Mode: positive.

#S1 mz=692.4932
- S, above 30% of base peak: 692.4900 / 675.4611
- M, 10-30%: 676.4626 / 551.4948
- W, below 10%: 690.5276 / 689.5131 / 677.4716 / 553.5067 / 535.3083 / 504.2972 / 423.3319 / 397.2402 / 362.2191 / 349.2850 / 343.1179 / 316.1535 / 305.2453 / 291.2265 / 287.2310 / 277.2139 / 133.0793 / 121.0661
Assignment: Best ion formula, uncertain: C36H70NO11+. This scan alone may not settle the call. Estimated probability 0.74. Retention 1578 s.
Peak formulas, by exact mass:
  692.4900 precursor
  675.4611 C36H67O11+ (loss of NH3)
  551.4948 C35H67O4+ (loss of CH3NO7)
  535.3083 C26H47O11+ (loss of C10H23N)
  423.3319 C22H47O7+
  397.2402 C18H37O9+
  362.2191 C17H32NO7+
  349.2850 C26H37+
  316.1535 C18H22NO4+
  305.2453 C20H33O2+
  277.2139 C18H29O2+
  121.0661 C8H9O+

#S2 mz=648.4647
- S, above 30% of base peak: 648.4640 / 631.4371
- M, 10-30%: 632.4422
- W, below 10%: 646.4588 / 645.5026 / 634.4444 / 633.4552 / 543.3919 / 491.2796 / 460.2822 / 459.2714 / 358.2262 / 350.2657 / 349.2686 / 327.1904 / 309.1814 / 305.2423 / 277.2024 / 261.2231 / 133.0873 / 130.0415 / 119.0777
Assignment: Likely formula C34H62O10 ([M+NH4]+, ion C34H66NO10+). This scan alone may not settle the call. Estimated probability 0.74. Retention 1583 s.
Peak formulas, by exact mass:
  631.4371 C34H63O10+ (loss of NH3)
  543.3919 C30H55O8+ (loss of C4H11NO2)
  491.2796 C24H43O10+ (loss of C10H23N)
  350.2657 C21H36NO3+
  349.2686 C22H37O3+
  327.1904 C21H27O3+
  309.1814 C21H25O2+
  261.2231 C18H29O+
Chance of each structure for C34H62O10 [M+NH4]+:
  CCCCCCCCCCc1ccc(OCCOCCOCCOCCOCCOCCOCCOCCOCCO)cc1 (in silico) 13%
  CCC(C)(C)c1ccc(OCCOCCOCCOCCOCCOCCOCCOCCOCCO)c(C(C)(C)CC)c1 6%
  not listed 81%

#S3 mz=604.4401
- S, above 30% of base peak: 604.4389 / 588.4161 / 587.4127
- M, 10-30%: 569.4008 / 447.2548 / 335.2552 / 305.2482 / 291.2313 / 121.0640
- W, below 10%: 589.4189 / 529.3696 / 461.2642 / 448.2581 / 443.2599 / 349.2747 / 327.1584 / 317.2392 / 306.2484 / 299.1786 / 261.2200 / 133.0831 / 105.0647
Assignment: Likely formula C32H58O9 ([M+NH4]+, ion C32H62NO9+). Estimated probability 0.89. Retention 1604 s.
Peak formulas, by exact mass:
  604.4389 precursor
  587.4127 C32H59O9+ (loss of NH3)
  569.4008 C32H57O8+ (loss of H2O + NH3)
  447.2548 C22H39O9+ (loss of C10H23N)
  327.1584 C20H23O4+
  305.2482 C20H33O2+
  299.1786 C23H23+
  291.2313 C19H31O2+
  261.2200 C18H29O+
  121.0640 C8H9O+

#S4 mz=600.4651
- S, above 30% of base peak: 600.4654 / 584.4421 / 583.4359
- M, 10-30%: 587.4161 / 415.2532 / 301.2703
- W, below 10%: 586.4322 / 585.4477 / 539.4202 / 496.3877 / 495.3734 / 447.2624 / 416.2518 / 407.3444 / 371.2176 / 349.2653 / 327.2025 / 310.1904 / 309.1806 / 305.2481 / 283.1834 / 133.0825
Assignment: [M+NH4]+ of C30H62O10; probably Polidocanol, CCCCCCCCCCCCOCCOCCOCCOCCOCCOCCOCCOCCOCCO or a near isomer. Likely class: Organooxygen compounds. Estimated probability 0.72. Retention 1616 s.
Peak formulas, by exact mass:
  600.4654 precursor
  583.4359 C30H63O10+ (loss of NH3)
  416.2518 C17H38NO10+ (loss of C13H28)
  415.2532 C18H39O10+ (loss of C12H27N)
  305.2481 C20H33O2+
  301.2703 C18H37O3+
Chance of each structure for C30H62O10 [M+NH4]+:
  Polidocanol, CCCCCCCCCCCCOCCOCCOCCOCCOCCOCCOCCOCCOCCO 72%
  not listed 28%

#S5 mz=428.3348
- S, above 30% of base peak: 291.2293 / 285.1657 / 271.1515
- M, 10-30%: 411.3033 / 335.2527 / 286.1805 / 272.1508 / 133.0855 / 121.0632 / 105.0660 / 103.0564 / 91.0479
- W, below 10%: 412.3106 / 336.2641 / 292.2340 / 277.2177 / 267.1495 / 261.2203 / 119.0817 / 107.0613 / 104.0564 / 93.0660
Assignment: Likely formula C24H42O5 ([M+NH4]+, ion C24H46NO5+). Estimated probability 0.81. Retention 1635 s.
Peak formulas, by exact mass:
  335.2527 C21H35O3+ (loss of C3H11NO2)
  285.1657 C15H25O5+ (loss of C9H21N)
  272.1508 C13H22NO5+ (loss of C11H24)
  271.1515 C14H23O5+ (loss of C10H23N)
  121.0632 C8H9O+

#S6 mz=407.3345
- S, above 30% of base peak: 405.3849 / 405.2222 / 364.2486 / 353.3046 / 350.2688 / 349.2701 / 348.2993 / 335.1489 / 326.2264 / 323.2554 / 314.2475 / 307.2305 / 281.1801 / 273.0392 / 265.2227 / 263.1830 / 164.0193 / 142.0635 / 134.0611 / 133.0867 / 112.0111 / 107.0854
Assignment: Best ion formula, uncertain: C22H47O6+. This ion alone may not settle the call. Much of the strong signal is not assigned to this ion. Retention 1639 s.

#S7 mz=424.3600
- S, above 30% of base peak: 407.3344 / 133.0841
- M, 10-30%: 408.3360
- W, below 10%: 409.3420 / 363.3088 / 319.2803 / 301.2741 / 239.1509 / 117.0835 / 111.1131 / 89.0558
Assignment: Tentatively Laureth-5, CCCCCCCCCCCCOCCOCCOCCOCCOCCO or a related isomer (C22H46O6, [M+NH4]+). Likely class: Organooxygen compounds. Estimated probability 0.66. Retention 1640 s.
Peak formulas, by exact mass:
  407.3344 C22H47O6+ (loss of NH3)
  363.3088 C20H43O5+ (loss of C2H7NO)
Chance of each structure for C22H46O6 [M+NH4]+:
  Laureth-5, CCCCCCCCCCCCOCCOCCOCCOCCOCCO 66%
  CC(C)CCCCCCCCCOCCOCCOCCOCCOCCO 4%
  CCCCCC(C)CCCCCOCCOCCOCCOCCOCCO 3%
  CCCCCCC(C)CCCCOCCOCCOCCOCCOCCO 3%
  not listed 24%

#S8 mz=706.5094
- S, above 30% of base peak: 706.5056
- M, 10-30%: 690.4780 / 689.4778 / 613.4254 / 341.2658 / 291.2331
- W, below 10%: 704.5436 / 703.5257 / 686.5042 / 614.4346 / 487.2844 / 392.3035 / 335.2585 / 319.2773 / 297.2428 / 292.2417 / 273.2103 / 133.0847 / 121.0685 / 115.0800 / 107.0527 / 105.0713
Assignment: Mass differences fit NH3 to 689.4778, HF to 686.5042. No confident formula. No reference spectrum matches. Retention 1655 s.

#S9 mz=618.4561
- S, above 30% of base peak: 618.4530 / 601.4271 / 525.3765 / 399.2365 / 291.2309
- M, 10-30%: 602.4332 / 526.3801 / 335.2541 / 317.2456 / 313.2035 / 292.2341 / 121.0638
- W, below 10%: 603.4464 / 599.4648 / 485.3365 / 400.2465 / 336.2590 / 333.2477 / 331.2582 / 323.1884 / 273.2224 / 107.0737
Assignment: Likely formula C33H60O9 ([M+NH4]+, ion C33H64NO9+). Estimated probability 0.81. Retention 1669 s.
Peak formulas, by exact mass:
  618.4530 precursor
  601.4271 C33H61O9+ (loss of NH3)
  525.3765 C30H53O7+ (loss of C3H11NO2)
  335.2541 C21H35O3+
  331.2582 C22H35O2+
  317.2456 C21H33O2+
  291.2309 C19H31O2+
  273.2224 C19H29O+
  121.0638 C8H9O+

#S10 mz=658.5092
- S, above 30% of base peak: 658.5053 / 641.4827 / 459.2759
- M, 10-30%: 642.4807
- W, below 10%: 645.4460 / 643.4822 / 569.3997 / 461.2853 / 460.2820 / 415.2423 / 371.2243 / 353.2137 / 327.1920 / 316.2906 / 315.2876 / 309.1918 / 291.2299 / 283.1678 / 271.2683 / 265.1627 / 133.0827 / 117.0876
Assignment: Best ion formula, uncertain: C33H72NO11+. Estimated probability 0.79. Retention 1679 s.
Peak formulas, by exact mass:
  658.5053 precursor
  642.4807 C32H68NO11+ (loss of CH4)
  641.4827 C33H69O11+ (loss of NH3)
  459.2759 C20H43O11+ (loss of C13H29N)
  371.2243 C16H35O9+
  353.2137 C16H33O8+
  315.2876 C19H39O3+
  265.1627 C12H25O6+

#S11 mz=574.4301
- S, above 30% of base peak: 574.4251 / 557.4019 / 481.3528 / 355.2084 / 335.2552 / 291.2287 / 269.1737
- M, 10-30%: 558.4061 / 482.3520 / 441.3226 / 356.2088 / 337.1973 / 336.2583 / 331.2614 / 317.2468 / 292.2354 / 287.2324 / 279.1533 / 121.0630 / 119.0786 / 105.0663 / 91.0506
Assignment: Best ion formula, uncertain: C31H60NO8+. Retention 1681 s.

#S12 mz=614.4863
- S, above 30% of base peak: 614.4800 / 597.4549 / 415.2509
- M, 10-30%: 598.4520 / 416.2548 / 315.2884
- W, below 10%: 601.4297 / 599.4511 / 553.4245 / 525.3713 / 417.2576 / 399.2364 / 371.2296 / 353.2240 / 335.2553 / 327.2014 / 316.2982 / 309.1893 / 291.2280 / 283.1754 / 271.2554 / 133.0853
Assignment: Best ion formula, uncertain: C31H68NO10+. Likely class: Organooxygen compounds. This scan alone may not settle the call. Estimated probability 0.89. Retention 1684 s.
Peak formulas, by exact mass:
  614.4800 precursor
  598.4520 C30H64NO10+ (loss of CH4)
  597.4549 C31H65O10+ (loss of NH3)
  553.4245 C29H61O9+ (loss of C2H7NO)
  415.2509 C18H39O10+ (loss of C13H29N)
  371.2296 C16H35O9+
  327.2014 C14H31O8+
  315.2884 C19H39O3+
  291.2280 C19H31O2+
  133.0853 C6H13O3+

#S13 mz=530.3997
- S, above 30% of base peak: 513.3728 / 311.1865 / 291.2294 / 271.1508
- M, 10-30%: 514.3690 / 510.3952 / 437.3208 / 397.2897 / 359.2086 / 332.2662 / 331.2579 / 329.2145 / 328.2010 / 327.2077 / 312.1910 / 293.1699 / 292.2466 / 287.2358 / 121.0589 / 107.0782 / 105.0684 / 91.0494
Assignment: Best ion formula, uncertain: C29H56NO7+. This scan alone may not settle the call. Estimated probability 0.70. Retention 1685 s.
Peak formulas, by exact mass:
  514.3690 C28H52NO7+ (loss of CH4)
  513.3728 C29H53O7+ (loss of NH3)
  437.3208 C26H45O5+ (loss of C3H11NO2)
  397.2897 C23H41O5+ (loss of C6H15NO2)
  359.2086 C18H31O7+ (loss of C11H25N)
  292.2466 C15H34NO4+
  291.2294 C19H31O2+
  287.2358 C20H31O+
  271.1508 C14H23O5+
  105.0684 C8H9+

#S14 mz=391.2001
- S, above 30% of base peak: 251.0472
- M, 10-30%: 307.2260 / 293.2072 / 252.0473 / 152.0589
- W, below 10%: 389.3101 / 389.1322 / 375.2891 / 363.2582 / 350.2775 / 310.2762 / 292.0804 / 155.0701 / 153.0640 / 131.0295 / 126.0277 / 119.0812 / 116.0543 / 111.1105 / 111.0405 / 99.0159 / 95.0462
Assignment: [M+H]+ of C22H31O4P; probably Isodecyl diphenyl phosphate, CC(C)CCCCCCCOP(=O)(Oc1ccccc1)Oc1ccccc1 or a near isomer. Likely class: Organic phosphoric acids and derivatives. Estimated probability 0.75. Retention 1771 s.
Peak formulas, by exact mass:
  251.0472 C12H12O4P+ (loss of C10H20)
Chance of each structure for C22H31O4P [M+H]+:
  Isodecyl diphenyl phosphate, CC(C)CCCCCCCOP(=O)(Oc1ccccc1)Oc1ccccc1 43%
  3,7-dimethyloctyl diphenyl phosphate, CC(C)CCCC(C)CCOP(=O)(Oc1ccccc1)Oc1ccccc1 8%
  decyl diphenyl phosphate, CCCCCCCCCCOP(=O)(Oc1ccccc1)Oc1ccccc1 6%
  not listed 43%

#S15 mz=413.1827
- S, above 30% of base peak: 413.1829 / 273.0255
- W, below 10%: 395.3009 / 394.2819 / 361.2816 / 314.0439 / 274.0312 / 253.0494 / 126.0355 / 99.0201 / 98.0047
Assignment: Likely formula C22H31O4P ([M+Na]+, ion C22H31NaO4P+). Likely class: Organic phosphoric acids and derivatives. This ion alone may not settle the call. Estimated probability 0.89. Retention 1776 s.
Peak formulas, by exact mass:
  413.1829 precursor
  273.0255 C12H11NaO4P+ (loss of C10H20)

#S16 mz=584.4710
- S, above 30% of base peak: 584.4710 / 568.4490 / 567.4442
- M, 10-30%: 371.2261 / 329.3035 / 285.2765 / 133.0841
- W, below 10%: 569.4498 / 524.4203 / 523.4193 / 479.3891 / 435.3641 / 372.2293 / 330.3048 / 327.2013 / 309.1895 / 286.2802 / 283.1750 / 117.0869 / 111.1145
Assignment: Tentatively CCCCCCCCCCCCCCOCCOCCOCCOCCOCCOCCOCCOCCO or a related isomer (C30H62O9, [M+NH4]+). Likely class: Organooxygen compounds. Estimated probability 0.56. Retention 1820 s.
Peak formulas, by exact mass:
  584.4710 precursor
  567.4442 C30H63O9+ (loss of NH3)
  523.4193 C28H59O8+ (loss of C2H7NO)
  479.3891 C26H55O7+ (loss of C4H11NO2)
  371.2261 C16H35O9+
  327.2013 C14H31O8+
  285.2765 C18H37O2+
  133.0841 C6H13O3+
Chance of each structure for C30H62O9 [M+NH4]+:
  CCCCCCCCCCCCCCOCCOCCOCCOCCOCCOCCOCCOCCO 56%
  not listed 44%

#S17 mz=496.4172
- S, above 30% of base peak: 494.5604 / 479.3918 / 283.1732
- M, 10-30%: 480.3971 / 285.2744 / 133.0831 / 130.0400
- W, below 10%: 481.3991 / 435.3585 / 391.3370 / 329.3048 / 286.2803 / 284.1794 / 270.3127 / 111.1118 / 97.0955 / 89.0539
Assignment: Likely formula C26H54O7 ([M+NH4]+, ion C26H58NO7+). Retention 1829 s.

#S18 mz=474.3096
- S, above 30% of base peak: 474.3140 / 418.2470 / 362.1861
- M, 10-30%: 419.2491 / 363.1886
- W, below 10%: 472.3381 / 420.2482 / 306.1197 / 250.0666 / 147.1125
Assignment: Best ion formula, uncertain: C28H45NO3P+. Estimated probability 0.53. Retention 1850 s.
Peak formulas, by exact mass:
  474.3140 precursor
  418.2470 C24H37NO3P+ (loss of C4H8)
  362.1861 C20H29NO3P+ (loss of C8H16)
Chance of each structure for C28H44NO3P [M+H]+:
  CC(C)(C)c1ccc(OP(N)(=O)Oc2ccc(C(C)(C)C)cc2C(C)(C)C)c(C(C)(C)C)c1 (in silico) 13%
  not listed 87%

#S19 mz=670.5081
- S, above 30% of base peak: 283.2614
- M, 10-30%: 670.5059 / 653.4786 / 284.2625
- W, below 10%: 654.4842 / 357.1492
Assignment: Tentatively CCCCCCCCCCCCCCCC(=O)OCCOCCOCCOCCOCCOCCOCCOCCOCCO or a related isomer (C34H68O11, [M+NH4]+). Likely class: Fatty Acyls. Estimated probability 0.70. Retention 1869 s.
Peak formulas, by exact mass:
  670.5059 precursor
  653.4786 C34H69O11+ (loss of NH3)
  283.2614 C18H35O2+
Chance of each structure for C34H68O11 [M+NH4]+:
  CCCCCCCCCCCCCCCC(=O)OCCOCCOCCOCCOCCOCCOCCOCCOCCO 70%
  not listed 30%

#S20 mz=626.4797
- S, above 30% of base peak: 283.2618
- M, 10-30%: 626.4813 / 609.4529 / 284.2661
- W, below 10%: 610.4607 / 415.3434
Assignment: [M+NH4]+ of C32H64O10; probably CCCCCCCCCCCCCCCC(=O)OCCOCCOCCOCCOCCOCCOCCOCCO or a near isomer. Estimated probability 0.73. Retention 1872 s.
Peak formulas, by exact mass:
  626.4813 precursor
  609.4529 C32H65O10+ (loss of NH3)
  283.2618 C18H35O2+
Chance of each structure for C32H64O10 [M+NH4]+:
  CCCCCCCCCCCCCCCC(=O)OCCOCCOCCOCCOCCOCCOCCOCCO 73%
  not listed 27%

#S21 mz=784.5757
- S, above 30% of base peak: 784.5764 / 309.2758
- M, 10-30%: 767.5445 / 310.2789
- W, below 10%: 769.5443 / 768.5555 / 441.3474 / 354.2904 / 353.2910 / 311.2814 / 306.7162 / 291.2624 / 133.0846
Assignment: Likely formula C40H78O13 ([M+NH4]+, ion C40H82NO13+). Estimated probability 0.79. Retention 1874 s.
Peak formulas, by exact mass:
  784.5764 precursor
  767.5445 C40H79O13+ (loss of NH3)
  309.2758 C20H37O2+
  133.0846 C6H13O3+
Chance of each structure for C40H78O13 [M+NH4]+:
  CCCCCCCCC=CCCCCCCCC(=O)OCCOCCOCCOCCOCCOCCOCCOCCOCCOCCOCCO (in silico) 20%
  not listed 80%

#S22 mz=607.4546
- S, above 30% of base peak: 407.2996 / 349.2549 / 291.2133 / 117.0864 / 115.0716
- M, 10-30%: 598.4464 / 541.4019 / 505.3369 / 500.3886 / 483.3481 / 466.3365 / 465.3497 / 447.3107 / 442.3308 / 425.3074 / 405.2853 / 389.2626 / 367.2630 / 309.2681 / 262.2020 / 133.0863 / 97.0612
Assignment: Likely siloxane background ion. This scan alone may not settle the call. Estimated probability 0.91. Retention 1875 s.

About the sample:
Organism or sample type: Bacteria (unidentified marine isolate)
Acquired on: micrOTOF-Q II
Study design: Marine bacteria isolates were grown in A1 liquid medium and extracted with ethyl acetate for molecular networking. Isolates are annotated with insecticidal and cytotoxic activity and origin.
Medium: A1 liquid medium
Extract: ethyl acetate
Method: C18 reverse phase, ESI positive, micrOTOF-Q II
Insecticidal activity class: C
Material: bacterial culture extract
Dataset: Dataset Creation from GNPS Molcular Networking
